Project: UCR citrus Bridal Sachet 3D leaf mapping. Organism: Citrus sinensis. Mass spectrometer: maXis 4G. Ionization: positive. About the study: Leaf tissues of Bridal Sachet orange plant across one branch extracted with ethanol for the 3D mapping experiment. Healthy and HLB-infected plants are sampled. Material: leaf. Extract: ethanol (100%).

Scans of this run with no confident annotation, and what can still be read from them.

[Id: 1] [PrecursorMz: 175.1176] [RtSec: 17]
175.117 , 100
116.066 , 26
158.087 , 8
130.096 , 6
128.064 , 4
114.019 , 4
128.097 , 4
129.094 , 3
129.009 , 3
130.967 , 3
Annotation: The ion is C6H15N4O2+. This scan alone may not settle the call.

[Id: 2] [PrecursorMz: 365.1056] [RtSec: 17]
365.105 , 100 = precursor
203.054 , 29 = C8H11O6+
185.037 , 9
116.067 , 4
177.058 , 4
233.063 , 3 = C7H14NaO7+
112.983 , 3 = C2H2NaO4+
322.130 , 3
231.074 , 3
283.064 , 3
Annotation: C12H22NaO11+; most likely C12H22O11 as [M+Na]+. No structure assigned. This scan alone may not settle the call.

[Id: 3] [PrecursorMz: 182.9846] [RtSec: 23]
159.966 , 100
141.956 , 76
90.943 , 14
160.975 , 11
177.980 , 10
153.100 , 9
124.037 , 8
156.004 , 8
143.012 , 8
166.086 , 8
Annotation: Likely inorganic or metal-containing ion. This scan alone may not settle the call.

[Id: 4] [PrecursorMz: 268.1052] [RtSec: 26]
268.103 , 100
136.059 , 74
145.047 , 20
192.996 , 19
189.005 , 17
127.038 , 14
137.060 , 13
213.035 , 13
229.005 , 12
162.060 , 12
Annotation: Tentative composition C10H14N5O4+. This scan alone may not settle the call.

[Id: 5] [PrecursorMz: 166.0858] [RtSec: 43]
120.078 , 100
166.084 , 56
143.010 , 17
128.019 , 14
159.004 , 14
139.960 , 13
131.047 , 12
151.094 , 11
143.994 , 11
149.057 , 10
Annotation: The ion is C9H12NO2+.

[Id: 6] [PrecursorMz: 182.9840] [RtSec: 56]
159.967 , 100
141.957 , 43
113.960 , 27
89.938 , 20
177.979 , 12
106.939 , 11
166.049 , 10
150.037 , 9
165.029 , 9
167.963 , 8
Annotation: Likely inorganic or metal-containing ion.

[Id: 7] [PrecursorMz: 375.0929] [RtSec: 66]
127.037 , 100 = C6H7O3+
145.048 , 22 = C6H9O4+
147.043 , 21 = C9H7O2+
316.983 , 14
322.989 , 12
151.037 , 12 = C8H7O3+
198.990 , 11
231.064 , 11 = C13H11O4+
128.042 , 10
235.898 , 10
Annotation: C15H19O11+; most likely C15H18O11 as [M+H]+. No structure assigned. This scan alone may not settle the call.
Structure candidates for C15H18O11 [M+H]+, most likely first: 18% Cc1occc(=O)c1OC1OC(COC(=O)CC(=O)O)C(O)C(O)C1O (in silico); 82% none of these

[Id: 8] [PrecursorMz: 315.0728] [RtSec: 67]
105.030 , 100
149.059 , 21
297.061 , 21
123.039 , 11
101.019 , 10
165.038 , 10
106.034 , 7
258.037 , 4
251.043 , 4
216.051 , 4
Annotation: Tentative composition C13H15O9+. Another ion of the same compound would help confirm this. Some main peaks are unassigned, so the spectrum may be mixed.

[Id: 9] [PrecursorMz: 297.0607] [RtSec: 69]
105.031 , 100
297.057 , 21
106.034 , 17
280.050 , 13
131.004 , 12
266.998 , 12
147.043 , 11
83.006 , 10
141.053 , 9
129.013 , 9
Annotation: Tentative composition C13H13O8+. This scan alone may not settle the call. Some main peaks are unassigned, so the spectrum may be mixed.

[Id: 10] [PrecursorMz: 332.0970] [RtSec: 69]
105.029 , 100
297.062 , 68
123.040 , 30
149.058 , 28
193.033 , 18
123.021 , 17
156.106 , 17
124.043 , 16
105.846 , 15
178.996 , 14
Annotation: The ion is C13H18NO9+. This scan alone may not settle the call. Some main peaks are unassigned, so the spectrum may be mixed.

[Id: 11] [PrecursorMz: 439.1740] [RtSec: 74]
160.074 , 100 = C10H10NO+
202.083 , 43
247.033 , 39 = C11H7N2O5+
409.140 , 38
437.153 , 38
170.059 , 37 = C11H8NO+
148.075 , 33 = C9H10NO+
189.036 , 32 = C2H9N2O8+
302.076 , 31
246.070 , 29
Annotation: C20H27N2O9+; most likely C20H26N2O9 as [M+H]+. No structure assigned. This scan alone may not settle the call.
Structure candidates for C20H26N2O9 [M+H]+, most likely first: 14% CNCCc1c[nH]c2ccc(OC3OC(COC(=O)CC(=O)O)C(O)C(O)C3O)cc12 (in silico); 86% none of these

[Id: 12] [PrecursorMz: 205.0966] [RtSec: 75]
188.070 , 100 = C11H10NO2+ loss of NH3
146.059 , 15 = C9H8NO+ loss of C2H5NO
189.071 , 12
205.098 , 8 = precursor
161.062 , 6
200.024 , 6
147.019 , 5
166.015 , 5
186.942 , 5
196.086 , 5
Annotation: C11H13N2O2+; most likely C11H12N2O2 as [M+H]+. No structure assigned.

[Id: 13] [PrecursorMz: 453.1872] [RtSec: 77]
453.184 , 100 = precursor
160.078 , 30
202.087 , 21 = C12H12NO2+
409.193 , 15 = C20H29N2O7+ loss of CO2
234.984 , 12 = C5H3N2O9+
328.112 , 12
198.031 , 11
152.108 , 11
147.044 , 8 = C9H7O2+
174.092 , 8 = C11H12NO+
Annotation: C21H29N2O9+; most likely C21H28N2O9 as [M+H]+. No structure assigned. This scan alone may not settle the call.
Structure candidates for C21H28N2O9 [M+H]+, most likely first: 10% CN(C)CCc1c[nH]c2ccc(OC3OC(COC(=O)CC(=O)O)C(O)C(O)C3O)cc12 (in silico); 5% CN(C)CCc1c[nH]c2cccc(OC3OC(COC(=O)CC(=O)O)C(O)C(O)C3O)c12 (in silico); 85% none of these

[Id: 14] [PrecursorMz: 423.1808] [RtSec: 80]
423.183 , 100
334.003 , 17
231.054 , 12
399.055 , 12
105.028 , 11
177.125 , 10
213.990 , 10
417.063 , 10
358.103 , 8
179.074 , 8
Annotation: The ion is C16H32NaO11+. Another ion of the same compound would help confirm this.

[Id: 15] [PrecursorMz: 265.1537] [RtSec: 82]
177.053 , 100 = C10H9O3+ loss of C4H12N2
265.153 , 43 = precursor
243.072 , 19
150.042 , 14
178.054 , 12
89.102 , 10
202.070 , 9
120.080 , 9 = C8H10N+
182.004 , 8
157.070 , 8
Annotation: Tentative composition C14H21N2O3+.
Structure candidates for C14H20N2O3 [M+H]+, most likely first: 20% Feruloylputrescine, COc1cc(C=CC(=O)NCCCCN)ccc1O; 8% COc1ccc(C=CC(=O)NCCCCN)cc1O; 72% none of these
